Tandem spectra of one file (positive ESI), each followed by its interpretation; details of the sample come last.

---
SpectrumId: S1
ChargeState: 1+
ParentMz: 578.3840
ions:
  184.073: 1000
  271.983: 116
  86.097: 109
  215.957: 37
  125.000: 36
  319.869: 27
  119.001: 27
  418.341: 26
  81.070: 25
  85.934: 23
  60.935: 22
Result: C29H57NO8P+; most likely C29H56NO8P as [M+H]+. No structure assigned. Likely class: Glycerophospholipids. RT = 6.8 min.
Peaks:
  86.097 C5H12N+
  184.073 C5H15NO4P+

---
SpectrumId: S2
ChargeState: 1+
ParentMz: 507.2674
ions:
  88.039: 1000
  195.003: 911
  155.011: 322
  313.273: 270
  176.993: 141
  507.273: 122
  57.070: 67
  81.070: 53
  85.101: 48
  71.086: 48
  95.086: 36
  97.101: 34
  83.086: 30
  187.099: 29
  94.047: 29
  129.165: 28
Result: Ion formula probably C22H45NaO9P+. RT = 6.8 min.
Peaks:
  57.070 C4H9+
  71.086 C5H11+
  81.070 C6H9+
  85.101 C6H13+
  176.993 C3H7NaO5P+
  195.003 C3H9NaO6P+
  313.273 C19H37O3+
  507.273 C22H45NaO9P+ precursor

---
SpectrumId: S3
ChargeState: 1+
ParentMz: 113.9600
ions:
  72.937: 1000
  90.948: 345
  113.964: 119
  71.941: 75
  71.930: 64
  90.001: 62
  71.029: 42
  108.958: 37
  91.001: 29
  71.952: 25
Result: Reads as inorganic or metal-containing ion. RT = 6.8 min

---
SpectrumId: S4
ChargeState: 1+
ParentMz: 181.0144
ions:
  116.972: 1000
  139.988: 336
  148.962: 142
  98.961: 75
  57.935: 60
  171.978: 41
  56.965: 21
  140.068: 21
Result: Reads as inorganic or metal-containing ion. RT = 6.8 min

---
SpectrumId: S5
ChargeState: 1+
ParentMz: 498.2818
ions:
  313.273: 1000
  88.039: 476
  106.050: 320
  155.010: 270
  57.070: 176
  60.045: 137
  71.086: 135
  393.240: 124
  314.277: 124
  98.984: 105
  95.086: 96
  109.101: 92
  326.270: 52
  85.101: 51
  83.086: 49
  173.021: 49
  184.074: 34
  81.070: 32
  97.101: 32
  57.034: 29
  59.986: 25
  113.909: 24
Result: Tentatively the lipid LPS 16:0 (C22H44NO9P, [M+H]+). RT = 6.8 min.
Peaks:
  57.070 C4H9+
  60.045 C2H6NO+
  71.086 C5H11+
  83.086 C6H11+
  85.101 C6H13+
  88.039 C3H6NO2+
  95.086 C7H11+
  98.984 H4O4P+
  106.050 C3H8NO3+
  109.101 C8H13+
  155.010 C3H8O5P+
  173.021 C3H10O6P+
  313.273 C19H37O3+
  326.270 C19H36NO3+
  393.240 C19H38O6P+

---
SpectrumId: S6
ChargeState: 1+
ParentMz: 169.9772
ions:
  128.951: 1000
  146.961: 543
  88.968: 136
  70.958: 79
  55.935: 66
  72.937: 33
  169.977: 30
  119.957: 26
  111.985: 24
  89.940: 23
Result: Reads as inorganic or metal-containing ion. RT = 6.8 min

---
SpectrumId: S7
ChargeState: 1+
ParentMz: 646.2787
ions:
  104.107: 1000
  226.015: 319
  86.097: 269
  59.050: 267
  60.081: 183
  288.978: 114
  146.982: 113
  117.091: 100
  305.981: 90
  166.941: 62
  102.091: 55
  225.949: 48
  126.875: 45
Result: Low-mass fragments fit 117.091 C6H13O2+, 104.107 C5H14NO+, 86.097 C5H12N+, 60.081 C3H10N+, 59.050 C3H7O+. Possible markers: 104.107 (choline), 86.097 (leucine or isoleucine immonium). RT = 6.9 min

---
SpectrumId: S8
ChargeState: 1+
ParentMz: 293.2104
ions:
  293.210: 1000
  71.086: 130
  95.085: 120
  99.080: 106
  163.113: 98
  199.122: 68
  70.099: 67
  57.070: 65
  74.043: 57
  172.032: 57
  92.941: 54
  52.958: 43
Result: Ion formula probably C18H29O3+. RT = 6.9 min.
Peaks:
  57.070 C4H9+
  71.086 C5H11+
  95.085 C7H11+
  99.080 C6H11O+
  163.113 C11H15O+
  293.210 C18H29O3+ precursor
Structure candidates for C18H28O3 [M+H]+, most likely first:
  (4-hydroxyphenyl) dodecanoate, CCCCCCCCCCCC(=O)Oc1ccc(O)cc1 (0.16)
  other (0.84)

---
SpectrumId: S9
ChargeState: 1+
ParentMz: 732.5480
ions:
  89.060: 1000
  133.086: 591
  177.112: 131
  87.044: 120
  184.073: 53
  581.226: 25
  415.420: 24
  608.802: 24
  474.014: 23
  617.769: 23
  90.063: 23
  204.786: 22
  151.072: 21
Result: Tentatively CCCCCCCCCCCCOCCOCCOCCOCCOCCOCCOCCOCCOCCOCCOCCOCCO or a related isomer (C36H74O13, [M+NH4]+). RT = 6.9 min.
Peaks:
  87.044 C4H7O2+
  89.060 C4H9O2+
  133.086 C6H13O3+
  177.112 C8H17O4+
Structure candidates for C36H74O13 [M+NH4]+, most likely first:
  CCCCCCCCCCCCOCCOCCOCCOCCOCCOCCOCCOCCOCCOCCOCCOCCO (0.59)
  CCCCCCCCCCCCC(O)COCCOCCOCCOCCOCCOCCOCCOCCOCCOCCOCCO (0.03)
  other (0.38)

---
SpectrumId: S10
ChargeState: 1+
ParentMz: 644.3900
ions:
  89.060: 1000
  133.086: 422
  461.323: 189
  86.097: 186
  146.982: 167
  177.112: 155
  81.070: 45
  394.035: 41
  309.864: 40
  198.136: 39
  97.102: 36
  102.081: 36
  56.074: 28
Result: The ion is C31H60NNaO9P+. This scan alone may not settle the call. RT = 6.9 min.
Peaks:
  81.070 C6H9+
  86.097 C5H12N+
  146.982 C2H5NaO4P+
  461.323 C26H46NaO5+

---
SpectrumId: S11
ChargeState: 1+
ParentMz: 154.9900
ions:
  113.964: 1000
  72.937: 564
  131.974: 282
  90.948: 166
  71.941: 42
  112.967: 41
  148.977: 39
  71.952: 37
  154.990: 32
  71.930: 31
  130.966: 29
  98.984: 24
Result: Reads as inorganic or metal-containing ion. RT = 6.9 min

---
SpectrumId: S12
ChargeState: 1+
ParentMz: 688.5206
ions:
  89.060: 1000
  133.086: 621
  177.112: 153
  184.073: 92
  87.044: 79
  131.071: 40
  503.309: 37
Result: C34H74NO12+; most likely C34H70O12 as [M+NH4]+. No structure assigned. RT = 6.9 min.
Peaks:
  87.044 C4H7O2+
  89.060 C4H9O2+
  133.086 C6H13O3+
  177.112 C8H17O4+
Structure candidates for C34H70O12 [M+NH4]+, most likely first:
  CCCCCCCCCCCCOCCOCCOCCOCCOCCOCCOCCOCCOCCOCCOCCO (0.36)
  CCCCCCCCCCC(C)OCCOCCOCCOCCOCCOCCOCCOCCOCCOCCOCCO (in silico) (0.04)
  other (0.60)

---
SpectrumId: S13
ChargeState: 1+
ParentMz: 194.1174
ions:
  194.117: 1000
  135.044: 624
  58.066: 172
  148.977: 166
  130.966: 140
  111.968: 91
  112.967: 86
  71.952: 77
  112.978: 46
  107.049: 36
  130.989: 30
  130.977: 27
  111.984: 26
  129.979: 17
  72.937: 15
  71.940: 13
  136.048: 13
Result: Tentatively (4-carboxyphenyl)methyl-trimethylazanium, C[N+](C)(C)Cc1ccc(C(=O)O)cc1 (C11H16NO2, [M]+). RT = 6.9 min.
Peaks:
  58.066 C3H8N+
  107.049 C7H7O+ loss of C4H9NO
  135.044 C8H7O2+ loss of C3H9N
  194.117 C11H16NO2+ precursor
Structure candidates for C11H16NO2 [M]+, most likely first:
  (4-carboxyphenyl)methyl-trimethylazanium, C[N+](C)(C)Cc1ccc(C(=O)O)cc1 (0.53)
  other (0.47)

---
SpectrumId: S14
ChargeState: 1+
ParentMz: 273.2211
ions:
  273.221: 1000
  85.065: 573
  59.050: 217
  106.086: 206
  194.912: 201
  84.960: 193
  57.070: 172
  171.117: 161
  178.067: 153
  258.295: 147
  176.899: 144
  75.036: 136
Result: Ion formula probably C19H29O+. RT = 6.9 min

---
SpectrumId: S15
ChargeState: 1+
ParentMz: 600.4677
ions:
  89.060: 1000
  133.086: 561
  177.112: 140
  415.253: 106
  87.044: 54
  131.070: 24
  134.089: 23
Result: Likely Polidocanol, CCCCCCCCCCCCOCCOCCOCCOCCOCCOCCOCCOCCOCCO or a close isomer (C30H62O10, [M+NH4]+). RT = 6.9 min.
Peaks:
  87.044 C4H7O2+
  89.060 C4H9O2+
  133.086 C6H13O3+
  177.112 C8H17O4+
  415.253 C18H39O10+
Structure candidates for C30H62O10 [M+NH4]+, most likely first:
  Polidocanol, CCCCCCCCCCCCOCCOCCOCCOCCOCCOCCOCCOCCOCCO (0.86)
  other (0.14)

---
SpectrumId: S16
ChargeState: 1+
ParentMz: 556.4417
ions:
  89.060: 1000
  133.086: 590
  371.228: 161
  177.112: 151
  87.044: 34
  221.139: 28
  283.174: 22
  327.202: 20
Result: Likely Octaethylene glycol monododecyl ether, CCCCCCCCCCCCOCCOCCOCCOCCOCCOCCOCCOCCO or a close isomer (C28H58O9, [M+NH4]+). Likely class: Organooxygen compounds. RT = 6.9 min.
Peaks:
  89.060 C4H9O2+
  133.086 C6H13O3+
  177.112 C8H17O4+
  371.228 C16H35O9+
Structure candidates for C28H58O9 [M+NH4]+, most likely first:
  Octaethylene glycol monododecyl ether, CCCCCCCCCCCCOCCOCCOCCOCCOCCOCCOCCOCCO (0.74)
  other (0.26)

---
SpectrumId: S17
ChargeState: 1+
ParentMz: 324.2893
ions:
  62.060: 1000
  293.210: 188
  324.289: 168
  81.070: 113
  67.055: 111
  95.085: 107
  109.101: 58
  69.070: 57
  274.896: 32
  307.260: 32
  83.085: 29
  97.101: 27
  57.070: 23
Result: Tentatively the lipid NAE 18:2 (C20H37NO2, [M+H]+). RT = 6.9 min.
Peaks:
  62.060 C2H8NO+
  67.055 C5H7+
  69.070 C5H9+
  81.070 C6H9+
  95.085 C7H11+
  109.101 C8H13+
  324.289 C20H38NO2+ precursor

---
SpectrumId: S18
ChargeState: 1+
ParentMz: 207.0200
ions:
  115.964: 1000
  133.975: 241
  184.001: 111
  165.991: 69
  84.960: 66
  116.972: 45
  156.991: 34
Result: Reads as inorganic or metal-containing ion. This scan alone may not settle the call. RT = 7.0 min

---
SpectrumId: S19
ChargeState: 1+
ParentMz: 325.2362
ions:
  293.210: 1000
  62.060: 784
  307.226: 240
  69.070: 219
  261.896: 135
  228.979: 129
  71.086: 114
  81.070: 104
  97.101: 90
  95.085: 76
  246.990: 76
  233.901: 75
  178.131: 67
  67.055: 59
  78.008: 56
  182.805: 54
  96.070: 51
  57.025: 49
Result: C19H33O4+; most likely C19H32O4 as [M+H]+. No structure assigned. This scan alone may not settle the call. RT = 7.0 min.
Peaks:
  67.055 C5H7+
  69.070 C5H9+
  71.086 C5H11+
  81.070 C6H9+
  95.085 C7H11+
  97.101 C7H13+
  293.210 C18H29O3+ loss of CH4O
  307.226 C19H31O3+ loss of H2O

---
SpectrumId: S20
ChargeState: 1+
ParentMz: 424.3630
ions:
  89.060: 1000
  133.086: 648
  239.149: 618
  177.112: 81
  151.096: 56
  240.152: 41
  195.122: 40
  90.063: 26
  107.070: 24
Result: Likely Laureth-5, CCCCCCCCCCCCOCCOCCOCCOCCOCCO or a close isomer (C22H46O6, [M+NH4]+). RT = 7.0 min.
Peaks:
  151.096 C6H15O4+
  239.149 C10H23O6+
Structure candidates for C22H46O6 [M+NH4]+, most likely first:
  Laureth-5, CCCCCCCCCCCCOCCOCCOCCOCCOCCO (0.49)
  CCCCCCCCCCC(C)OCCOCCOCCOCCOCCO (0.17)
  CCCCCCCCCC(CC)OCCOCCOCCOCCOCCO (0.09)
  CCCCCCCC(CCCC)OCCOCCOCCOCCOCCO (0.04)
  other (0.21)

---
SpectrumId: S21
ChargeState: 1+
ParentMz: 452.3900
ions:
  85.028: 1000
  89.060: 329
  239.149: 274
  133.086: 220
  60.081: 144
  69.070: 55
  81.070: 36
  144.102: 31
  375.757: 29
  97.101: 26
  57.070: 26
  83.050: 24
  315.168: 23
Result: Low-mass fragments fit 133.086 C6H13O3+, 89.060 C4H9O2+, 85.028 C4H5O2+, 69.070 C5H9+, 60.081 C3H10N+. Possible markers: 133.086 (polyethylene glycol unit), 89.060 (polyethylene glycol unit), 85.028 (the acylcarnitine marker). RT = 7.0 min

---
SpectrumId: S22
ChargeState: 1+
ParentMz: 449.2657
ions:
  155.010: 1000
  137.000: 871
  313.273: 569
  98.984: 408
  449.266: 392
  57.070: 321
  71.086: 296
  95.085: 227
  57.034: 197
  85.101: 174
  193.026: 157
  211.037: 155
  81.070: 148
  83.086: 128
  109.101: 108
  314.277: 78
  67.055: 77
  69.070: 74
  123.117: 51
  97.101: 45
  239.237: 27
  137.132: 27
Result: Ion formula probably C22H42O7P+. Another ion of the same compound would help confirm this. RT = 7.0 min.
Peaks:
  57.034 C3H5O+
  57.070 C4H9+
  67.055 C5H7+
  69.070 C5H9+
  71.086 C5H11+
  81.070 C6H9+
  83.086 C6H11+
  85.101 C6H13+
  95.085 C7H11+
  97.101 C7H13+
  98.984 H4O4P+
  109.101 C8H13+
  123.117 C9H15+
  137.000 C3H6O4P+
  155.010 C3H8O5P+
  193.026 C6H10O5P+
  211.037 C6H12O6P+
  313.273 C19H37O3+
  449.266 C22H42O7P+ precursor

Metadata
Organism: Mus musculus
Acquired on: Q Exactive
Preparation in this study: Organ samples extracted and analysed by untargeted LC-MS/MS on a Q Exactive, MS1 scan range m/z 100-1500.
Material: lung
Sex: female
Data set: ABX 3D Mouse Plates 22-28
Tags: 3DMouse
Accession: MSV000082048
